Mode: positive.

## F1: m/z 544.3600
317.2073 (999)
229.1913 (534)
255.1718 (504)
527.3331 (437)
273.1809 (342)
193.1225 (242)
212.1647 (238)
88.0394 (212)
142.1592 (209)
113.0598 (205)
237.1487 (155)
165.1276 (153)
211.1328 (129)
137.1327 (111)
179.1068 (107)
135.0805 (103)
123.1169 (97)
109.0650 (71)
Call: Neutral losses: NH3 to 527.3331. Candidate ion formulas, none certain: C27H50N3O8+, score 0.61. If C27H50N3O8+: fragment formulas: 527.3331 C27H47N2O8+, 317.2073 C15H29N2O5+, 273.1809 C13H25N2O4+, 255.1718 C13H23N2O3+, 237.1487 C14H21O3+, 229.1913 C12H25N2O2+, 212.1647 C12H22NO2+, 211.1328 C12H19O3+, 193.1225 C12H17O2+, 179.1068 C11H15O2+, 165.1276 C11H17O+, 142.1592 C9H20N+, 137.1327 C10H17+, 135.0805 C9H11O+, 123.1169 C9H15+, 113.0598 C6H9O2+, 109.0650 C7H9O+, 88.0394 C3H6NO2+. Observed at 5.0 min.

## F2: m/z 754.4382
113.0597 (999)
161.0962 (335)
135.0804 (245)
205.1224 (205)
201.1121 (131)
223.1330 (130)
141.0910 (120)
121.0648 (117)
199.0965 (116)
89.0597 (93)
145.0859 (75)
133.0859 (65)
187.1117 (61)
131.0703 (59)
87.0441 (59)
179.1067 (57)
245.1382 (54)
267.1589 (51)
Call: Ion C39H64NO13+, likely [M+NH4]+ of C39H60O13; structure open. (p = 0.89). Observed at 5.1 min.
Possible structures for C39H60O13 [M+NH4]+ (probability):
- 17% C=C(C)C(=O)OCCOCCOCCOc1ccc(C(C)(C)c2ccc(OCCOCCOCCOCCOCCOCCOCCO)cc2)cc1 (in silico)
- 83% something else
Assigned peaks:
- m/z 87.0441 C4H7O2+
- m/z 89.0597 C4H9O2+
- m/z 113.0597 C6H9O2+
- m/z 121.0648 C8H9O+
- m/z 131.0703 C6H11O3+
- m/z 133.0859 C6H13O3+
- m/z 135.0804 C9H11O+
- m/z 141.0910 C8H13O2+
- m/z 145.0859 C7H13O3+
- m/z 161.0962 C11H13O+
- m/z 179.1067 C11H15O2+
- m/z 187.1117 C13H15O+
- m/z 199.0965 C10H15O4+
- m/z 201.1121 C10H17O4+
- m/z 205.1224 C13H17O2+
- m/z 223.1330 C13H19O3+
- m/z 245.1382 C12H21O5+
- m/z 267.1589 C15H23O4+

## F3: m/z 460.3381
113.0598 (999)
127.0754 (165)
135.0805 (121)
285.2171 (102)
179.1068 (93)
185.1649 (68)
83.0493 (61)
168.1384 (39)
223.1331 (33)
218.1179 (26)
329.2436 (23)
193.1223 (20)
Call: Candidate ion formulas, none certain: C23H46N3O6+, score 0.56. The first would be C23H45N3O6 as [M+H]+. If C23H46N3O6+: fragments: 285.2171 C15H29N2O3+, 185.1649 C10H21N2O+, 179.1068 C11H15O2+, 135.0805 C9H11O+, 127.0754 C7H11O2+, 113.0598 C6H9O2+, 83.0493 C5H7O+. Observed at 5.1 min.

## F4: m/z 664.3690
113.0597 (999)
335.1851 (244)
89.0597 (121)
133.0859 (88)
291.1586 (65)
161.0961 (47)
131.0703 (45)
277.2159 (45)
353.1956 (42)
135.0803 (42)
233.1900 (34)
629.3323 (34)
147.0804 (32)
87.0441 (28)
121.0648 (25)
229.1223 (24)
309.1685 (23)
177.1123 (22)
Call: Ion C35H54NO11+, likely [M+NH4]+ of C35H50O11; structure open. (p = 0.85). Observed at 5.2 min.
Assigned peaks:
- m/z 89.0597 C4H9O2+
- m/z 113.0597 C6H9O2+
- m/z 131.0703 C6H11O3+
- m/z 133.0859 C6H13O3+
- m/z 135.0803 C9H11O+
- m/z 161.0961 C11H13O+
- m/z 277.2159 C18H29O2+
- m/z 291.1586 C17H23O4+
- m/z 335.1851 C19H27O5+
- m/z 353.1956 C19H29O6+

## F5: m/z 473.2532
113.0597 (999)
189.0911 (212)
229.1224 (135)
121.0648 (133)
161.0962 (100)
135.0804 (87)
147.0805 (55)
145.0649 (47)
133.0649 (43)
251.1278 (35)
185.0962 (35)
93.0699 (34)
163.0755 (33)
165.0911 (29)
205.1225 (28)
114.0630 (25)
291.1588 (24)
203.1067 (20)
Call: Best ion formula, uncertain: C27H37O7+. (p = 0.87). Observed at 5.3 min.
Assigned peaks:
- m/z 113.0597 C6H9O2+
- m/z 121.0648 C8H9O+
- m/z 133.0649 C9H9O+
- m/z 135.0804 C9H11O+
- m/z 145.0649 C10H9O+
- m/z 147.0805 C10H11O+
- m/z 161.0962 C11H13O+
- m/z 189.0911 C12H13O2+
- m/z 229.1224 C15H17O2+

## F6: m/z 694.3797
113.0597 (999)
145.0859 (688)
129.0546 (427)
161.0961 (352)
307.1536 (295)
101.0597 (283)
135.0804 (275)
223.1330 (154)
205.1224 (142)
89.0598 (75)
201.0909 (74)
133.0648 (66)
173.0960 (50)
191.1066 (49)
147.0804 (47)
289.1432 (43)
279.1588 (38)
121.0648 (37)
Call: Best ion formula, uncertain: C36H56NO12+. (p = 0.63). Observed at 5.3 min.
Assigned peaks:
- m/z 89.0598 C4H9O2+
- m/z 101.0597 C5H9O2+
- m/z 113.0597 C6H9O2+
- m/z 129.0546 C6H9O3+
- m/z 133.0648 C9H9O+
- m/z 135.0804 C9H11O+
- m/z 145.0859 C7H13O3+
- m/z 147.0804 C10H11O+
- m/z 161.0961 C11H13O+
- m/z 173.0960 C12H13O+
- m/z 191.1066 C12H15O2+
- m/z 201.0909 C13H13O2+
- m/z 205.1224 C13H17O2+
- m/z 223.1330 C13H19O3+
- m/z 289.1432 C17H21O4+
- m/z 307.1536 C17H23O5+

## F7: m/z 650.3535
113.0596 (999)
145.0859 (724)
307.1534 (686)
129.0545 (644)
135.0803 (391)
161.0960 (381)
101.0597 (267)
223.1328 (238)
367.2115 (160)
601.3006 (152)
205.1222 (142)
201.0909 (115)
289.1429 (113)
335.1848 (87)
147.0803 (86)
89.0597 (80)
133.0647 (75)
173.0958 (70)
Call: Best ion formula, uncertain: C34H52NO11+. (p = 0.60). Observed at 5.4 min.
Assigned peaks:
- m/z 89.0597 C4H9O2+
- m/z 101.0597 C5H9O2+
- m/z 113.0596 C6H9O2+
- m/z 129.0545 C6H9O3+
- m/z 133.0647 C9H9O+
- m/z 135.0803 C9H11O+
- m/z 145.0859 C7H13O3+
- m/z 147.0803 C10H11O+
- m/z 161.0960 C11H13O+
- m/z 173.0958 C12H13O+
- m/z 201.0909 C13H13O2+
- m/z 205.1222 C13H17O2+
- m/z 223.1328 C13H19O3+
- m/z 289.1429 C17H21O4+
- m/z 307.1534 C17H23O5+
- m/z 335.1848 C19H27O5+
- m/z 367.2115 C20H31O6+
- m/z 601.3006 C33H45O10+ loss of CH7NO

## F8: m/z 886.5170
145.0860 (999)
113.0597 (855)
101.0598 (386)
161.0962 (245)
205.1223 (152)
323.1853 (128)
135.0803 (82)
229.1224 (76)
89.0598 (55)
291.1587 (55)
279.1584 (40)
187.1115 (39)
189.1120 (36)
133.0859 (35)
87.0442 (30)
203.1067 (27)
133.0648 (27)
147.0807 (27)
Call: Small ions: 145.0860 C7H13O3+, 113.0597 C6H9O2+, 101.0598 C5H9O2+, 89.0598 C4H9O2+. Observed at 5.4 min.

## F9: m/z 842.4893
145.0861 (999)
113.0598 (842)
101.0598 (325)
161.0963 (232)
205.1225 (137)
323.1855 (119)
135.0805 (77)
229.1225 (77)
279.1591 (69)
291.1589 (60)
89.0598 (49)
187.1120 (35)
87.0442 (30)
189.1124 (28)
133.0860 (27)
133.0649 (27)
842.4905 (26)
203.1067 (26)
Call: Best ion formula, uncertain: C43H72NO15+. (p = 0.70). Observed at 5.5 min.
Possible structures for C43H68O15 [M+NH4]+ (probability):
- 19% COC1CC(OC2C(O)CC(OC3C(C)OC(OC4CCC5(C)C(=CCC6C5CC(OC(C)=O)C5(C)C(O)(C(C)=O)CCC65O)C4)CC3OC)OC2C)OC(C)C1O
- 81% something else
Assigned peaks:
- m/z 89.0598 C4H9O2+
- m/z 101.0598 C5H9O2+
- m/z 113.0598 C6H9O2+
- m/z 135.0805 C9H11O+
- m/z 145.0861 C7H13O3+
- m/z 161.0963 C11H13O+
- m/z 205.1225 C13H17O2+
- m/z 229.1225 C15H17O2+
- m/z 279.1591 C16H23O4+
- m/z 291.1589 C17H23O4+
- m/z 323.1855 C18H27O5+
- m/z 842.4905 C43H72NO15+ (precursor)

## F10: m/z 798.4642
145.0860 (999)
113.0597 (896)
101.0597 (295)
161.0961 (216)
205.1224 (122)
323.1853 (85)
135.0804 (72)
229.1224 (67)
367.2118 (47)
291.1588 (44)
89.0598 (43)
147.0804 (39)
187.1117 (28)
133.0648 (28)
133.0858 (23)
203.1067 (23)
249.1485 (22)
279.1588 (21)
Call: Best ion formula, uncertain: C41H68NO14+. (p = 0.81). Observed at 5.5 min.
Possible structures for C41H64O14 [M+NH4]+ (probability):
- 10% COC1CC(OC2CCC3(C)C(CCC45OC46CCC(C(C)=O)C6(C)C(OC(C)=O)C(OC(=O)C(C)C)C35)C2)OC(C)C1OC1OC(C)C(O)C(OC)C1O
- 90% something else
Assigned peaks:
- m/z 89.0598 C4H9O2+
- m/z 101.0597 C5H9O2+
- m/z 113.0597 C6H9O2+
- m/z 135.0804 C9H11O+
- m/z 145.0860 C7H13O3+
- m/z 161.0961 C11H13O+
- m/z 205.1224 C13H17O2+
- m/z 229.1224 C15H17O2+
- m/z 291.1588 C17H23O4+
- m/z 323.1853 C18H27O5+
- m/z 367.2118 C20H31O6+

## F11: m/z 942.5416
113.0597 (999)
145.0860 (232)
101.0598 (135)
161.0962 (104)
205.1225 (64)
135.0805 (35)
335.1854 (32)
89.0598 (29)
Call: Small ions: 145.0860 C7H13O3+, 113.0597 C6H9O2+, 101.0598 C5H9O2+. Observed at 5.5 min.

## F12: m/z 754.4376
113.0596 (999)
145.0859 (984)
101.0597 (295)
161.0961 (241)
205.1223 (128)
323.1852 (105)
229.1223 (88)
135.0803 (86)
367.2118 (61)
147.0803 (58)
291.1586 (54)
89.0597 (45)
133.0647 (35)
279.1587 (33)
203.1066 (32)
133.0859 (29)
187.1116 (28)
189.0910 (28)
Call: Best ion formula, uncertain: C39H64NO13+. (p = 0.58). Observed at 5.5 min.
Assigned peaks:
- m/z 89.0597 C4H9O2+
- m/z 101.0597 C5H9O2+
- m/z 113.0596 C6H9O2+
- m/z 135.0803 C9H11O+
- m/z 145.0859 C7H13O3+
- m/z 147.0803 C10H11O+
- m/z 161.0961 C11H13O+
- m/z 205.1223 C13H17O2+
- m/z 229.1223 C15H17O2+
- m/z 291.1586 C17H23O4+
- m/z 323.1852 C18H27O5+
- m/z 367.2118 C20H31O6+

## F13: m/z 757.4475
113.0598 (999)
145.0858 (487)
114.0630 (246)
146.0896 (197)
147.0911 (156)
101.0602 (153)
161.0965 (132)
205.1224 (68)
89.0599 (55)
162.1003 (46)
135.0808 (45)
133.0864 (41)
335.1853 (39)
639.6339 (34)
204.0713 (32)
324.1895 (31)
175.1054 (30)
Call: Small ions: 147.0911 C9H11N2+, 113.0598 C6H9O2+, 101.0602 C5H9O2+, 89.0599 C4H9O2+. Observed at 5.5 min.

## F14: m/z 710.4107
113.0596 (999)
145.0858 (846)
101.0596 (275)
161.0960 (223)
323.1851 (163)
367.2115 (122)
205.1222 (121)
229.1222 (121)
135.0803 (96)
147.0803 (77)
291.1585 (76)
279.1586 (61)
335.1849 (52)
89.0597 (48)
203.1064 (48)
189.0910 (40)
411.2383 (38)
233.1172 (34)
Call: Ion C37H60NO12+, likely [M+NH4]+ of C37H56O12; structure open. Likely class: Benzene and substituted derivatives. (p = 0.88). Observed at 5.5 min.
Assigned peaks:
- m/z 89.0597 C4H9O2+
- m/z 101.0596 C5H9O2+
- m/z 113.0596 C6H9O2+
- m/z 135.0803 C9H11O+
- m/z 145.0858 C7H13O3+
- m/z 147.0803 C10H11O+
- m/z 161.0960 C11H13O+
- m/z 203.1064 C13H15O2+
- m/z 205.1222 C13H17O2+
- m/z 229.1222 C15H17O2+
- m/z 279.1586 C16H23O4+
- m/z 291.1585 C17H23O4+
- m/z 323.1851 C18H27O5+
- m/z 335.1849 C19H27O5+
- m/z 367.2115 C20H31O6+

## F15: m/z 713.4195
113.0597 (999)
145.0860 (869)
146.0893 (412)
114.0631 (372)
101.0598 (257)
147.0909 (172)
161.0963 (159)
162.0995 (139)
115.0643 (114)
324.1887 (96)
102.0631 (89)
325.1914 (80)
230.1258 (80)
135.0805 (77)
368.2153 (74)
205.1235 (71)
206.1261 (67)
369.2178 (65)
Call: Small ions: 145.0860 C7H13O3+, 135.0805 C9H11O+, 113.0597 C6H9O2+, 101.0598 C5H9O2+. Observed at 5.6 min.

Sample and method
Organism: Homo sapiens
Instrument: Q Exactive
This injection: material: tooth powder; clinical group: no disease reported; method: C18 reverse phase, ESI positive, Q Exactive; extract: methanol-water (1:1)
Study: phase2 1000 teeth
Tags: Teeth, Stains
